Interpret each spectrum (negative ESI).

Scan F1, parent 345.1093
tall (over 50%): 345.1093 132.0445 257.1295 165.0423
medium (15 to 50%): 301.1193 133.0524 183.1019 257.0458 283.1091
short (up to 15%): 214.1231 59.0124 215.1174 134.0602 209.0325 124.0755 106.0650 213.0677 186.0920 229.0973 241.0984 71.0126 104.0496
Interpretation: C17H17N2O6-; most likely C17H18N2O6 as [M-H]-. No structure assigned. Estimated probability 0.97. CE 27.5.
Peaks:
- 345.1093 C17H17N2O6- (precursor)
- 301.1193 C16H17N2O4- (CO2 lost)
- 283.1091 C16H15N2O3- (CH2O3 lost)
- 257.1295 C15H17N2O2- (C2O4 lost)
- 257.0458 C14H9O5- (C3H8N2O lost)
- 241.0984 C14H13N2O2- (C3H4O4 lost)
- 214.1231 C14H16NO- (C3HNO5 lost)
- 213.0677 C12H9N2O2- (C5H8O4 lost)
- 209.0325 C9H7NO5-•
- 186.0920 C12H12NO- (C5H5NO5 lost)
- 165.0423 C8H7NO3-•

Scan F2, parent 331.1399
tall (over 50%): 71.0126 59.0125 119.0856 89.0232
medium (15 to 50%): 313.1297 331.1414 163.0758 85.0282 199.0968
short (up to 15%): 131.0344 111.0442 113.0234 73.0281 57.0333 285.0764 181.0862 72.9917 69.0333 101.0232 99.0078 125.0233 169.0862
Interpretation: C15H23O8-; most likely C15H24O8 as [M-H]-. No structure assigned. CE 27.5.

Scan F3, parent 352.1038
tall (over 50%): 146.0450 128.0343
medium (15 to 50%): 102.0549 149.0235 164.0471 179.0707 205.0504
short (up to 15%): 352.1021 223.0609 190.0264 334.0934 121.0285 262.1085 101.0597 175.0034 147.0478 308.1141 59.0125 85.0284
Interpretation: Mass differences fit C5H7NO3 to 223.0609, C8H13NO5 to 149.0235. CE 27.5.

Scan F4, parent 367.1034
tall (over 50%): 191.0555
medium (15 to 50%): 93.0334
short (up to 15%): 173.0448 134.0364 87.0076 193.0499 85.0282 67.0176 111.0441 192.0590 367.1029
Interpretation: [M-H]- of C17H20O9; a weak lead is 3-O-Feruloylquinic acid, COc1cc(C=CC(=O)OC2CC(O)(C(=O)O)CC(O)C2O)ccc1O or something close to it. The call may need more than this one scan. Estimated probability 0.56. CE 27.5.
Structure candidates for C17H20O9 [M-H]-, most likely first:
- 3-O-Feruloylquinic acid, COc1cc(C=CC(=O)OC2CC(O)(C(=O)O)CC(O)C2O)ccc1O 0.26
- 4-Feruloylquinic acid, COc1cc(C=CC(=O)OC2C(O)CC(O)(C(=O)O)CC2O)ccc1O 0.18
- COc1ccc(C=CC(=O)OC2C(O)CC(O)(C(=O)O)CC2O)cc1O 0.09
- COc1ccc(C=CC(=O)OC2CC(O)(C(=O)O)CC(O)C2O)cc1O 0.06
- Methyl chlorogenate, COC(=O)C1(O)CC(O)C(O)C(OC(=O)C=Cc2ccc(O)c(O)c2)C1 0.05
- other 0.36
Peaks:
- 367.1029 C17H19O9- (precursor)
- 193.0499 C10H9O4- (C7H10O5 lost)
- 191.0555 C7H11O6- (C10H8O3 lost)
- 173.0448 C7H9O5- (C10H10O4 lost)

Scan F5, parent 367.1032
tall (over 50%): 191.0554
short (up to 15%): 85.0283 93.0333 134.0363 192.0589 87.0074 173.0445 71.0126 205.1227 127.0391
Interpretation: Tentative composition C17H19O9-. The call may need more than this one scan. Estimated probability 0.57. CE 27.5.
Structure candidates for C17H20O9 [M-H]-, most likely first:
- 3-O-Feruloylquinic acid, COc1cc(C=CC(=O)OC2CC(O)(C(=O)O)CC(O)C2O)ccc1O 0.20
- 4-Feruloylquinic acid, COc1cc(C=CC(=O)OC2C(O)CC(O)(C(=O)O)CC2O)ccc1O 0.13
- COc1ccc(C=CC(=O)OC2C(O)CC(O)(C(=O)O)CC2O)cc1O 0.07
- COc1ccc(C=CC(=O)OC2CC(O)(C(=O)O)CC(O)C2O)cc1O 0.05
- Methyl chlorogenate, COC(=O)C1(O)CC(O)C(O)C(OC(=O)C=Cc2ccc(O)c(O)c2)C1 0.04
- other 0.51
Peaks:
- 191.0554 C7H11O6- (C10H8O3 lost)

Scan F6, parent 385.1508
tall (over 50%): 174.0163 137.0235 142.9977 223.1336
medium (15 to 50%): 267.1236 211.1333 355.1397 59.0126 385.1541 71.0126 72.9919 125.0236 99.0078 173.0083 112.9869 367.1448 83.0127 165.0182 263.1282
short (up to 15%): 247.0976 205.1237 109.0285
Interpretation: Mass differences fit CH2O to 355.1397. CE 27.5.

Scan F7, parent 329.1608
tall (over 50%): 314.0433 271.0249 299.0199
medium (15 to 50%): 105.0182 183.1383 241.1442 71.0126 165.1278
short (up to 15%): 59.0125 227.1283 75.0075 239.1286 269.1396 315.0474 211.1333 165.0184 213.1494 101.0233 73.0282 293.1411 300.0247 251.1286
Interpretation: Tentative composition C16H25O7-. CE 27.5.

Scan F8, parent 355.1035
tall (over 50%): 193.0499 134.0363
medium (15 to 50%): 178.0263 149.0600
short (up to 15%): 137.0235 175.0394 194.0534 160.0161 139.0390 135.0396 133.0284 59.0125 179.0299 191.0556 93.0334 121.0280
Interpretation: Tentative composition C16H19O9-. The call may need more than this one scan. Estimated probability 0.68. CE 27.5.
Peaks:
- 193.0499 C10H9O4- (C6H10O5 lost)
- 178.0263 C9H6O4-•
- 175.0394 C10H7O3- (C6H12O6 lost)
- 149.0600 C9H9O2-

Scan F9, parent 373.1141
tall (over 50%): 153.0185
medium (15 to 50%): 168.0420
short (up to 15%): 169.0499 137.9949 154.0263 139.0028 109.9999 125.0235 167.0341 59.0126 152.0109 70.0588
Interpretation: Tentative composition C16H21O10-. The call may need more than this one scan. Estimated probability 0.67. CE 27.5.
Peaks:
- 169.0499 C8H9O4-
- 168.0420 C8H8O4-•
- 167.0341 C8H7O4-
- 153.0185 C7H5O4-

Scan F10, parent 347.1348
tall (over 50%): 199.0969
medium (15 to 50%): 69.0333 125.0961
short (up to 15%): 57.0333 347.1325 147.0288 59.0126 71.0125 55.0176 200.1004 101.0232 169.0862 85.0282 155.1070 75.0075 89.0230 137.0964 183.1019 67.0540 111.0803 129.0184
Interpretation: Tentative composition C15H23O9-. Estimated probability 0.79. CE 27.5.
Peaks:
- 347.1325 C15H23O9- (precursor)
- 199.0969 C10H15O4- (C5H8O5 lost)
- 169.0862 C9H13O3- (C6H10O6 lost)

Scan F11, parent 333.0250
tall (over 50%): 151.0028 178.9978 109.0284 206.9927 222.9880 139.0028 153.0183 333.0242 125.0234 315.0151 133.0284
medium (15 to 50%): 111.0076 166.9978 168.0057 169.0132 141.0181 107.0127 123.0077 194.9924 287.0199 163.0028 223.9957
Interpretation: Ion formula C15H9O9-; adduct and structure open. CE 27.5.

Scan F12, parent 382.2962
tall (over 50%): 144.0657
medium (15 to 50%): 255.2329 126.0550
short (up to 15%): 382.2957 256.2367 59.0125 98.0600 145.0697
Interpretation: Tentative composition C22H40NO4-. CE 27.5.

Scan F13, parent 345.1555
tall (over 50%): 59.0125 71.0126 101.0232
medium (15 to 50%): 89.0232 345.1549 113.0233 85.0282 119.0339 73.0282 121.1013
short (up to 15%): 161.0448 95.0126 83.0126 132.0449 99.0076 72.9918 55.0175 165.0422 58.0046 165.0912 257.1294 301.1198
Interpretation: Tentative composition C16H25O8-. The call may need more than this one scan. CE 27.5.

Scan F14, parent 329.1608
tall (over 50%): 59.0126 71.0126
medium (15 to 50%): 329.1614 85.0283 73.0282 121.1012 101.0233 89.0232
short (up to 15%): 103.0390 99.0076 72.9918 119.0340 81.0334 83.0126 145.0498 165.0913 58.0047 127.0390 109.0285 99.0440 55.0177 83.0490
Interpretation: C16H25O7-; most likely C16H26O7 as [M-H]-. No structure assigned. CE 27.5.

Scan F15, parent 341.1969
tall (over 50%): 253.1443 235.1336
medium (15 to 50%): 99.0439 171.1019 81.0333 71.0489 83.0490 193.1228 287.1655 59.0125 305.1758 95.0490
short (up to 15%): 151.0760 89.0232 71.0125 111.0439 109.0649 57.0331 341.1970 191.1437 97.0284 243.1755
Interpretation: Mass differences fit 2 H2O to 305.1758, 3 H2O to 287.1655. CE 27.5.

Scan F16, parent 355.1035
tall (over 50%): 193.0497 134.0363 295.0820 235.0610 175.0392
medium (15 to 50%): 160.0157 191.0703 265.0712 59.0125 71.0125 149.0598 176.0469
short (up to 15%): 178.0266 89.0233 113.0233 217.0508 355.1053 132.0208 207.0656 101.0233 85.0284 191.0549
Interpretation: Tentative composition C16H19O9-. The call may need more than this one scan. CE 27.5.

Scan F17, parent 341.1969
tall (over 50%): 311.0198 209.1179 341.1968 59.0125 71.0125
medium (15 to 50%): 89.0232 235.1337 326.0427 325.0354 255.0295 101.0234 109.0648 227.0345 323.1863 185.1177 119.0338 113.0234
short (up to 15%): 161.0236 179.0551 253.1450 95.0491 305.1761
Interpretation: C18H29O6-; most likely C18H30O6 as [M-H]-. No structure assigned. CE 27.5.

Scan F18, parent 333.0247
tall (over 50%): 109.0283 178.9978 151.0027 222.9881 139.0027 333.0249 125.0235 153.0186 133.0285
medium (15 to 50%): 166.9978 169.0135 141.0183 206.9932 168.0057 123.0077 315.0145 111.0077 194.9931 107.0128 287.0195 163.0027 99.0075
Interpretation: Ion formula C15H9O9-; adduct and structure open. CE 27.5.

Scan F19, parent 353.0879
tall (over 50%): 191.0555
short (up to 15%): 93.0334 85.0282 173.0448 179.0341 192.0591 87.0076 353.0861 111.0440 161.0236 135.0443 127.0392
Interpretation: Tentatively Chlorogenic Acid, O=C(C=Cc1ccc(O)c(O)c1)OC1CC(O)(C(=O)O)CC(O)C1O (C16H18O9, [M-H]-). The call may need more than this one scan. Estimated probability 0.53. CE 27.5.
Structure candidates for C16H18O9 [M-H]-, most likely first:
- Chlorogenic Acid, O=C(C=Cc1ccc(O)c(O)c1)OC1CC(O)(C(=O)O)CC(O)C1O 0.53
- other 0.47
Peaks:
- 353.0861 C16H17O9- (precursor)
- 191.0555 C7H11O6- (C9H6O3 lost)
- 179.0341 C9H7O4- (C7H10O5 lost)
- 173.0448 C7H9O5- (C9H8O4 lost)

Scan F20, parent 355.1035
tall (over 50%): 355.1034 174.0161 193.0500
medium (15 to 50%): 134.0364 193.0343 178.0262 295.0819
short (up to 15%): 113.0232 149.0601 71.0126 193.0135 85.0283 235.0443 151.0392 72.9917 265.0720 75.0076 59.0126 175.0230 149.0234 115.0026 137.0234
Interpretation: Tentative composition C16H19O9-. The call may need more than this one scan. Estimated probability 0.74. CE 27.5.
Peaks:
- 355.1034 C16H19O9- (precursor)
- 295.0819 C14H15O7- (C2H4O2 lost)
- 265.0720 C13H13O6- (C3H6O3 lost)
- 193.0500 C10H9O4- (C6H10O5 lost)
- 193.0135 C9H5O5- (C7H14O4 lost)
- 174.0161 C6H6O6-•
- 149.0601 C9H9O2-
- 134.0364 C8H6O2-•

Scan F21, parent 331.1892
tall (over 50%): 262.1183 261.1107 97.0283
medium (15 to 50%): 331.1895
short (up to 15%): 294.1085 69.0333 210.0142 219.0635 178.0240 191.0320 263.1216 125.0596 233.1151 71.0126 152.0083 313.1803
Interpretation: Not annotated. CE 27.5.

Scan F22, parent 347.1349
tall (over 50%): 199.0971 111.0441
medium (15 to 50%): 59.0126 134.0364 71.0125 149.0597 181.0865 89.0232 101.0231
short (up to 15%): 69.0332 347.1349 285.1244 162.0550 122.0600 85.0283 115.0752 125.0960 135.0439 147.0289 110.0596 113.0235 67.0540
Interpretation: C15H23O9-; most likely C15H24O9 as [M-H]-. No structure assigned. CE 27.5.

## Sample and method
Study organism: Albizia julibrissin
Acquired on: Q Exactive
Title: Reference metabolome of Albizia julibrissin, several tissues, redundant spectra removed
